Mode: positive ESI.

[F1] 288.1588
++++ (over 50%):
288.1597 [precursor]
+++ (15 to 50%):
286.1438
++ (4 to 15%):
86.0964 [C5H12N+] / 112.0750 [C6H10NO+ (loss of C11H12O2)] / 131.0480 [C9H7O+ (loss of C8H15NO2)] / 161.0587 [C10H9O2+ (loss of C7H13NO)] / 202.0555
+ (up to 4%):
77.0384 [C6H5+] / 79.0540 [C6H7+] / 84.0791 / 95.0701 / 97.1025 / 103.0535 [C8H7+ (loss of C9H15NO3)] / 115.0751 [C6H11O2+ (loss of C11H11NO)] / 135.0419 / 136.0420 / 143.0496 [C10H7O+ (loss of C7H15NO2)] / 159.0448 [C10H7O2+ (loss of C7H15NO)] / 162.0629 / 171.0417 / 175.0671 / 201.0580 / 231.1713 / 241.9572 / 251.1255 / 260.1541 / 263.1468 / 269.2129
Interpretation: Likely formula C17H21NO3 ([M+H]+, ion C17H22NO3+). Class: Benzodioxoles. Eluted at 227 s.
Candidates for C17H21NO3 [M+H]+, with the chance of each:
5-(1,3-benzodioxol-5-yl)-1-piperidin-1-ylpent-4-en-1-one, O=C(CCC=Cc1ccc2c(c1)OCO2)N1CCCCC1 (in silico), p=15%
not listed, p=85%

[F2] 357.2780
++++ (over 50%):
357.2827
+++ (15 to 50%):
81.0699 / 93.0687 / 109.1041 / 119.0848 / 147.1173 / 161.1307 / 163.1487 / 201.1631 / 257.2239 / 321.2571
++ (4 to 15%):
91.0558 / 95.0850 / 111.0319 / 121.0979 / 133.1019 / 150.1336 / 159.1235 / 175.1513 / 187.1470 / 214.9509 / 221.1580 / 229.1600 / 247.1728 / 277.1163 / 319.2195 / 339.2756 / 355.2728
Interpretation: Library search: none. Formula: undetermined. Losses from the precursor: 2 H2O to 321.2571. Low-mass fragments fit 163.1487 C12H19+, 147.1173 C11H15+, 133.1019 C10H13+, 119.0848 C9H11+, 95.0850 C7H11+, 81.0699 C6H9+. Eluted at 227 s.

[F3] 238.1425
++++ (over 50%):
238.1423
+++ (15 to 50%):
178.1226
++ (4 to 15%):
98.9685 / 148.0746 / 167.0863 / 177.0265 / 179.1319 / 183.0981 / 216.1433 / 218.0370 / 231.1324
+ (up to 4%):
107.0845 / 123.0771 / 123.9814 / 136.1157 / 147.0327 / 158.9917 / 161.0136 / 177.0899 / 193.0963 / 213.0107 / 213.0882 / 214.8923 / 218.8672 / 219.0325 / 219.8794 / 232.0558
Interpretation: Ion formula C13H20NO3+; adduct and structure open. A better scan would help confirm this. Eluted at 206 s.
